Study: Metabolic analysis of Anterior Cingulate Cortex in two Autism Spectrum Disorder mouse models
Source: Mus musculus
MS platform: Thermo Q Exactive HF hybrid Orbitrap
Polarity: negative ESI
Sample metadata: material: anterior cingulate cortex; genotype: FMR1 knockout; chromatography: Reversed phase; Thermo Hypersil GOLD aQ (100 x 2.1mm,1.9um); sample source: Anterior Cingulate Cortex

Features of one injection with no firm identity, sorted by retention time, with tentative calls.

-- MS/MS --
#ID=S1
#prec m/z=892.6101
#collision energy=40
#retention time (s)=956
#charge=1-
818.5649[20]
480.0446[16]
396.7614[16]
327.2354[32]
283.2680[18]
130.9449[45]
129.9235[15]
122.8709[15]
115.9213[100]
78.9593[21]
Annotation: Tentative composition C50H87NO10P-. Much of the strong signal is not assigned to this ion.

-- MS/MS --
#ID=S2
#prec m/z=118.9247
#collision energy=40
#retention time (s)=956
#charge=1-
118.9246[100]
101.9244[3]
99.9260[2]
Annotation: Reads as inorganic or metal-containing ion. A better scan would help confirm this.

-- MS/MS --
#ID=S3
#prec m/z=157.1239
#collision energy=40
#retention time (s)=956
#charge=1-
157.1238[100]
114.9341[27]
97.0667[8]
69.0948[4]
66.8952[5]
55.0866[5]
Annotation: Ion C9H17O2-, likely [M-H]- of C9H18O2; structure open.

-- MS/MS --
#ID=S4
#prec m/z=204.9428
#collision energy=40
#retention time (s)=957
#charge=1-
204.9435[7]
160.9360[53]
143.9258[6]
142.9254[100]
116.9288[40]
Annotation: Reads as inorganic or metal-containing ion.

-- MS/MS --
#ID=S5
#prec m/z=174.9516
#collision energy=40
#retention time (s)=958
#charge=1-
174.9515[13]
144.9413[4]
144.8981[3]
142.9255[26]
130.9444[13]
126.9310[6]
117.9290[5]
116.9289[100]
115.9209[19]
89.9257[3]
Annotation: Reads as inorganic or metal-containing ion.

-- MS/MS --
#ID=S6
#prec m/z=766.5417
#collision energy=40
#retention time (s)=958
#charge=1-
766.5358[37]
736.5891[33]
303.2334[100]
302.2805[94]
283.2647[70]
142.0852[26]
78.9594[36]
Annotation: Probably PE 38:4, C43H78NO8P, as [M-H]-.
Peaks: 766.5358 precursor; 303.2334 C20H31O2-; 283.2647 C18H35O2-; 78.9594 O3P-

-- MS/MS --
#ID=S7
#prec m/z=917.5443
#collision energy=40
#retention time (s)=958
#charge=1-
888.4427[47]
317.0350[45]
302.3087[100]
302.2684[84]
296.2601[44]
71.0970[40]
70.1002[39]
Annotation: Tentative composition C47H82O15P-. A better scan would help confirm this. Much of the strong signal is not assigned to this ion.

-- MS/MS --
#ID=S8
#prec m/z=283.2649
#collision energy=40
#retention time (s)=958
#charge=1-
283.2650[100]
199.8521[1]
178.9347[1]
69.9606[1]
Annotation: The ion is C18H35O2-. Possibly formed in the source.

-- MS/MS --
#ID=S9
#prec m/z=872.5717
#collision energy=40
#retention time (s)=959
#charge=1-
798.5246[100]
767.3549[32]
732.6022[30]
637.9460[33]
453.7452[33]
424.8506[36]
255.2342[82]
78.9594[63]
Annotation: Tentative composition C46H83NO12P-. A better scan would help confirm this.

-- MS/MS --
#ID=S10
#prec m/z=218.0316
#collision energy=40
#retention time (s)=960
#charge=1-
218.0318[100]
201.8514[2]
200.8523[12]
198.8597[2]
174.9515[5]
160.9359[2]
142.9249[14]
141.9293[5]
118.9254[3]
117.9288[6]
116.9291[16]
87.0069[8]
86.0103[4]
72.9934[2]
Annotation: Reads as inorganic or metal-containing ion.

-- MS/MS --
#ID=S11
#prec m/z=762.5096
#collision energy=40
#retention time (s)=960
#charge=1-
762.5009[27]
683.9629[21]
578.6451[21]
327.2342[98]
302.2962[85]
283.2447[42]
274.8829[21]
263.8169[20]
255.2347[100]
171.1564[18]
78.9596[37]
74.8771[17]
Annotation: Tentatively the lipid PE 38:6 (C43H74NO8P, [M-H]-).
Peaks: 327.2342 C22H31O2-; 283.2447 C21H31-; 255.2347 C16H31O2-; 78.9596 O3P-

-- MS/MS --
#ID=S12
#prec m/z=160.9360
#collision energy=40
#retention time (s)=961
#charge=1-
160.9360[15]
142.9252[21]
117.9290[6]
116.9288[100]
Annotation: Reads as inorganic or metal-containing ion.

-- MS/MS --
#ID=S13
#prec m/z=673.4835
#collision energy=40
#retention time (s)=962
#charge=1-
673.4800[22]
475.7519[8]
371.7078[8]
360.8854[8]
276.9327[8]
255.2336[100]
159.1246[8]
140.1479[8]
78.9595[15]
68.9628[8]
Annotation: Tentatively the lipid PA 34:1 (C37H71O8P, [M-H]-).
Peaks: 673.4800 precursor; 255.2336 C16H31O2-; 78.9595 O3P-

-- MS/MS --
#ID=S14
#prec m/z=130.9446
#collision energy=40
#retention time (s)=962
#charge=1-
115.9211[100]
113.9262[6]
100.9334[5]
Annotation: Reads as inorganic or metal-containing ion.

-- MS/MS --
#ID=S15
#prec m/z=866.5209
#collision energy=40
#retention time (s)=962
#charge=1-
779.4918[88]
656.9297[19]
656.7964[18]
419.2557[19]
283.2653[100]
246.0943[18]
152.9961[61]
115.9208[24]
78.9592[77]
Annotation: Tentative composition C46H77NO12P-.
Peaks: 283.2653 C18H35O2-; 152.9961 C3H6O5P-; 78.9592 O3P-

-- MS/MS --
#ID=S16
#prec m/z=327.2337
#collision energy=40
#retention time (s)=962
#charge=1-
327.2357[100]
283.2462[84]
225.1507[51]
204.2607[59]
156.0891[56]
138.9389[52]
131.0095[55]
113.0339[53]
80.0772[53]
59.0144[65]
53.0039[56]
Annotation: Tentative composition C22H31O2-. A better scan would help confirm this. Much of the strong signal is not assigned to this ion.

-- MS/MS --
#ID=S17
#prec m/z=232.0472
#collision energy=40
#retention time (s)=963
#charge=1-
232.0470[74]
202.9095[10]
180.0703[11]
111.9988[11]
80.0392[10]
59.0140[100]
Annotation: Tentative composition C8H10NO7-. A better scan would help confirm this.
Chance of each structure for C8H11NO7 [M-H]-: 2,3-diacetyloxy-4-amino-4-oxobutanoic acid, CC(=O)OC(C(N)=O)C(OC(C)=O)C(=O)O (0.17); CC(=O)OC1COC2C(O[N+](=O)[O-])COC12 (0.04); none of these (0.79)
Peaks: 232.0470 precursor; 59.0140 C2H3O2-

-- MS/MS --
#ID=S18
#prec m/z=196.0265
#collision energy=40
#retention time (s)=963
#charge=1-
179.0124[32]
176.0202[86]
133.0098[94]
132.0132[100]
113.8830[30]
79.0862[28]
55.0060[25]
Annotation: Losses from the precursor: HF to 176.0202, C2H8NO4P to 55.0060.

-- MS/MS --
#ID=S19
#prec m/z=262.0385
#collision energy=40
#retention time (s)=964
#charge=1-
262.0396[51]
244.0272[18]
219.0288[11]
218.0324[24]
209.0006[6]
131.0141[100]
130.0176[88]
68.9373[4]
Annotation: Reads as metal adduct ion.

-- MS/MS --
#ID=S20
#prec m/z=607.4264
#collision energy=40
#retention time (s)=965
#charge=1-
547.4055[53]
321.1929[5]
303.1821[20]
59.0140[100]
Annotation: Losses from the precursor: C2H4O2 to 547.4055. Ranked ion formulas (unconfirmed): C32H63O8S- (score 0.39, explains 88%).

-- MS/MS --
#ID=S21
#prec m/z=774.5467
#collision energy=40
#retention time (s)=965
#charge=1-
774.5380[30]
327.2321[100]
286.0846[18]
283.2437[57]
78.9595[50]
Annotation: Ion C45H77NO7P-, likely [M-H]- of C45H78NO7P; structure open. Class: Glycerophospholipids.
Peaks: 774.5380 precursor; 327.2321 C15H36O5P-; 283.2437 C21H31-; 78.9595 O3P-

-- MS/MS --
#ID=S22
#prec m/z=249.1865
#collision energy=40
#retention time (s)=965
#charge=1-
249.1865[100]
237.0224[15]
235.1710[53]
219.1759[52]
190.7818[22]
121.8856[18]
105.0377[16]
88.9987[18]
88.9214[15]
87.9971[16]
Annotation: Tentative composition C16H25O2-.

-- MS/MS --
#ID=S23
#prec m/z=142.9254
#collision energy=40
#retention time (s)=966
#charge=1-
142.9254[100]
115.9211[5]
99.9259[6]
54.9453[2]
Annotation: Tentative composition C3BrN2-. A better scan would help confirm this.

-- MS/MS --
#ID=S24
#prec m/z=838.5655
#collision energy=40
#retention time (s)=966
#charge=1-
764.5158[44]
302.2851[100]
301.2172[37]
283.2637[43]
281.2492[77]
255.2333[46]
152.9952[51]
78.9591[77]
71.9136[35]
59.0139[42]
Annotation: Tentative composition C46H81NO10P-.

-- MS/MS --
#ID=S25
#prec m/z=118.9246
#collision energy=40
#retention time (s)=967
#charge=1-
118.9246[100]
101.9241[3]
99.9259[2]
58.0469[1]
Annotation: Reads as inorganic or metal-containing ion. A better scan would help confirm this.

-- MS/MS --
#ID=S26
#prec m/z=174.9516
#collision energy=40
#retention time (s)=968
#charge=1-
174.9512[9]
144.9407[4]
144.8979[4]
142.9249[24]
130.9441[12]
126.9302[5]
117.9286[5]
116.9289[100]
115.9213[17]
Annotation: Reads as inorganic or metal-containing ion.

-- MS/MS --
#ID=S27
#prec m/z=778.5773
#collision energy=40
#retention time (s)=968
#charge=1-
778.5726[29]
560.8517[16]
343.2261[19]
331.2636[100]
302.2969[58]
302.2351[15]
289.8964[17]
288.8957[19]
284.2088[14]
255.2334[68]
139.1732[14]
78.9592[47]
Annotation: The ion is C45H81NO7P-. A better scan would help confirm this.

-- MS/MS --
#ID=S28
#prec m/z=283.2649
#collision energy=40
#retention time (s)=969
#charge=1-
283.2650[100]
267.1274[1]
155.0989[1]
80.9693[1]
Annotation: The ion is C18H35O2-. Possibly formed in the source.

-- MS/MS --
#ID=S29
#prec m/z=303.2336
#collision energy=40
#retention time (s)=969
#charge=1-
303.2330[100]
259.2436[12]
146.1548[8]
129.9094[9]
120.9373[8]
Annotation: The ion is C20H31O2-. Possibly formed in the source.
